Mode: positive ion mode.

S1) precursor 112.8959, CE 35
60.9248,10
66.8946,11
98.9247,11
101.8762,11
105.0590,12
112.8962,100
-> Reads as inorganic or metal-containing ion. (p = 0.65). It comes off at 23.0 min.

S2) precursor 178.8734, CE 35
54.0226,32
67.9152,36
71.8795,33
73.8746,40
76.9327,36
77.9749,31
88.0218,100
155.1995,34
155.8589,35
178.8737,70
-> Reads as inorganic or metal-containing ion. (p = 0.65). It comes off at 20.2 min.

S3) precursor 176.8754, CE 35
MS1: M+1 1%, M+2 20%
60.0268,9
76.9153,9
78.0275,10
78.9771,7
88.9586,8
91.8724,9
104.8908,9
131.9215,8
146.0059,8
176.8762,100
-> Reads as inorganic or metal-containing ion. (p = 0.65). It comes off at 19.9 min.

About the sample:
Species: Vibrio cholerae
Mass spectrometer: Thermo Fusion Orbitrap
Study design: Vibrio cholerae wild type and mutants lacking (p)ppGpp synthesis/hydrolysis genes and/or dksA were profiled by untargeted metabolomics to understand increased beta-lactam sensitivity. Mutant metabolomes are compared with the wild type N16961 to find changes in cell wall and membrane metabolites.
Strain: N16961 background
Method: hilic pos
Genotype: wild type
Material: bacterial cells
Sample: sample source: Bacterial origin
Dataset: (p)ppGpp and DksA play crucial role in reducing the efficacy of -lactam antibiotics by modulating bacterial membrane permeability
